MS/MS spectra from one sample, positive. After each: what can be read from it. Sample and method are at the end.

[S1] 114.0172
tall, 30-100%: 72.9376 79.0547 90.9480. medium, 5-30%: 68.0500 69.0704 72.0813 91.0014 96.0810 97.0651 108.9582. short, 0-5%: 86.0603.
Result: Formula: undetermined. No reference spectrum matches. Elutes at 152 s.

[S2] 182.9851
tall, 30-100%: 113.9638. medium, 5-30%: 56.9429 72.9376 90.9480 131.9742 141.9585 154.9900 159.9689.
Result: Reads as inorganic or metal-containing ion. Elutes at 138 s.

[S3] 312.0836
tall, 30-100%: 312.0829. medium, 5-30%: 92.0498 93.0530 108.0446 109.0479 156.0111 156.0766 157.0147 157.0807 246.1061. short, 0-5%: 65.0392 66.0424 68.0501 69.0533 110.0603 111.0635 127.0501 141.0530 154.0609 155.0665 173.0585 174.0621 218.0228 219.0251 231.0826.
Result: By mass alone: 156.0766 C6H10N3O2+, 108.0446 C6H6NO+, 92.0498 C6H6N+, 68.0501 C4H6N+, 65.0392 C5H5+. Formula: undetermined. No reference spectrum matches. Elutes at 145 s.

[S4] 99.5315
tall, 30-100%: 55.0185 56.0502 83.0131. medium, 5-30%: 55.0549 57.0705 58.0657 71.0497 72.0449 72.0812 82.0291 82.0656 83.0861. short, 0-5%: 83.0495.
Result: Formula: undetermined. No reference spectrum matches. Elutes at 151 s.

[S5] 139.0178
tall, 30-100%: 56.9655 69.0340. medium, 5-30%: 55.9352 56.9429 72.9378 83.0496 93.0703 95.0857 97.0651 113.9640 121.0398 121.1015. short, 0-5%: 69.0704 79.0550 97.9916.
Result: Formula: undetermined. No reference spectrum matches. Elutes at 151 s.

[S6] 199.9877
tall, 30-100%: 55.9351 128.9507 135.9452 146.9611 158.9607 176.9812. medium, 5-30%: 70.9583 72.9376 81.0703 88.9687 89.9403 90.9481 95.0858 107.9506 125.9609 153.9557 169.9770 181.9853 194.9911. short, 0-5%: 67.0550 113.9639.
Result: Reads as inorganic or metal-containing ion. Elutes at 141 s.

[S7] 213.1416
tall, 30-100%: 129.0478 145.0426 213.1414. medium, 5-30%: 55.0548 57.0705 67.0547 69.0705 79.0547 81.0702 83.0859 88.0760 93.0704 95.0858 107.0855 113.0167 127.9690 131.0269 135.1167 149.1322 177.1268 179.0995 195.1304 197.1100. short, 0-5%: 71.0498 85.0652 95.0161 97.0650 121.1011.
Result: Fragment formulas: 129.0478 C5H9N2S+, 93.0704 C7H9+. Tentative composition C11H21N2S+. Elutes at 142 s.

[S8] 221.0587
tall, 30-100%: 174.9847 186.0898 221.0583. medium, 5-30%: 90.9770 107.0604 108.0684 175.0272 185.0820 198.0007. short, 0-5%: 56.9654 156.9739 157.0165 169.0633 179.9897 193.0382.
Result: Losses from the precursor: HCl to 185.0820. Likely formula C10H9ClN4 ([M+H]+, ion C10H10ClN4+). A better scan would help confirm this. Elutes at 140 s.
Chance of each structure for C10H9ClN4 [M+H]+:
  4-N-(6-chloropyridazin-3-yl)benzene-1,4-diamine, Nc1ccc(Nc2ccc(Cl)nn2)cc1, p=26%
  4-N-(5-chloropyrimidin-2-yl)benzene-1,4-diamine, Nc1ccc(Nc2ncc(Cl)cn2)cc1, p=4%
  Nc1ccc(Nc2nccc(Cl)n2)cc1 (in silico), p=3%
  something else, p=67%

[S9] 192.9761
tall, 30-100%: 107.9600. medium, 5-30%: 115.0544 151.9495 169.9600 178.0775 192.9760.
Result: Reads as inorganic or metal-containing ion. Elutes at 152 s.

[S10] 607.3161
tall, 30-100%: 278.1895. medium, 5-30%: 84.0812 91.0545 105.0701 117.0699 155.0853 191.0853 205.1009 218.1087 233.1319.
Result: By mass alone: 155.0853 C12H11+, 117.0699 C9H9+, 105.0701 C8H9+, 91.0545 C7H7+, 84.0812 C5H10N+. Commonly read as 91.0545 (benzyl or tropylium), though other structures fit. Formula candidates: C38H43N2O5+ (score 0.15, explains 100%). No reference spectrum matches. Elutes at 149 s.

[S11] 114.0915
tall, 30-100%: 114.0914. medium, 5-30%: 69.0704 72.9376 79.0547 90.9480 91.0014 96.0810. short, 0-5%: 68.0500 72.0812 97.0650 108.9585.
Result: Losses from the precursor: NH3 to 97.0650, H2O to 96.0810, H2O + NH3 to 79.0547, CH3NO to 69.0704. Fragment formulas: 96.0810 C6H10N+, 79.0547 C6H7+, 69.0704 C5H9+. Likely formula C6H11NO ([M+H]+, ion C6H12NO+). Elutes at 154 s.

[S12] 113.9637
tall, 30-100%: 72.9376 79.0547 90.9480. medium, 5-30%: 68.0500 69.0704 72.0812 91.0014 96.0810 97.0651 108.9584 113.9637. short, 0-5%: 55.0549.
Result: Reads as iron adduct ion (FeC2H4NO+). Elutes at 152 s.

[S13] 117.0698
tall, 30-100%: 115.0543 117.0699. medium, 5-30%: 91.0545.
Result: Ion formula C9H9+; adduct and structure open. Elutes at 148 s.

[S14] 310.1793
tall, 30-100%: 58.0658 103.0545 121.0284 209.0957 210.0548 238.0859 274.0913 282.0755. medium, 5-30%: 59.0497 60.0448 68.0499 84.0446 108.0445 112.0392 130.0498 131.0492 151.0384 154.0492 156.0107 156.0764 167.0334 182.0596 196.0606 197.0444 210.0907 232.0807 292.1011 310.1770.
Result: Assigned ions: 238.0859 C15H12NO2+, 209.0957 C15H13O+. Tentative composition C20H24NO2+. Elutes at 142 s.

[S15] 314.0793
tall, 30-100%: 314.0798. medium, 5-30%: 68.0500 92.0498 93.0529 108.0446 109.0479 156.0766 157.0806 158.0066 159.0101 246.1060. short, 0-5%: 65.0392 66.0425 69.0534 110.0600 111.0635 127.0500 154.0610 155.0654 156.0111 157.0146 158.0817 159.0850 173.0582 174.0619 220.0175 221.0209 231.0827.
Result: By mass alone: 156.0766 C6H10N3O2+, 108.0446 C6H6NO+, 92.0498 C6H6N+, 68.0500 C4H6N+, 65.0392 C5H5+. Formula: undetermined. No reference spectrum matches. Elutes at 144 s.

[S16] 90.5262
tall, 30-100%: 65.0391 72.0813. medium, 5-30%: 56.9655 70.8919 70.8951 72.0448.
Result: Formula: undetermined. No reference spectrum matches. Elutes at 150 s.

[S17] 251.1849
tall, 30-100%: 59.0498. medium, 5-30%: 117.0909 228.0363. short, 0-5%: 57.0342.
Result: Peaks explained: 117.0909 C6H13O2+, 59.0498 C3H7O+. [M+H]+ of C12H26O5; best candidate, uncertain: Tetrapropylene glycol, CC(O)COC(C)COC(C)COC(C)CO. Class: Organooxygen compounds. Elutes at 137 s.
Chance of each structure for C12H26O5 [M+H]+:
  Tetrapropylene glycol, CC(O)COC(C)COC(C)COC(C)CO, p=52%
  CC(O)COCC(C)OC(C)COCC(C)O, p=7%
  1-[2-[2-(2-hydroxypropoxy)propoxy]propoxy]propan-2-ol, CC(O)COCC(C)OCC(C)OCC(C)O, p=6%
  3-[3-[3-(3-hydroxypropoxy)propoxy]propoxy]propan-1-ol, OCCCOCCCOCCCOCCCO, p=4%
  something else, p=31%

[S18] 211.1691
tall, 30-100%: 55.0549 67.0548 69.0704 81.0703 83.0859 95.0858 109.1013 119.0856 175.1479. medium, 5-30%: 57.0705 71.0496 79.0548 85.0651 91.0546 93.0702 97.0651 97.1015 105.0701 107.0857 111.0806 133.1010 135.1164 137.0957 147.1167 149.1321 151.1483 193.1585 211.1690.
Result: Losses from the precursor: H2O to 193.1585, 2 H2O to 175.1479, C2H4O2 to 151.1483. Fragment formulas: 95.0858 C7H11+, 81.0703 C6H9+, 67.0548 C5H7+. Likely the lipid FA 13:1;O (C13H24O3, [M+H-H2O]+). Elutes at 155 s.

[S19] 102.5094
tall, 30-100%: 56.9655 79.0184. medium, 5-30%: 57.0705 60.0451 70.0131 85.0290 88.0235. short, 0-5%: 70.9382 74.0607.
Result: Formula: undetermined. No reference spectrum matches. Elutes at 152 s.

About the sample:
Instrument: q-exactive plus
Run type: standard
Project: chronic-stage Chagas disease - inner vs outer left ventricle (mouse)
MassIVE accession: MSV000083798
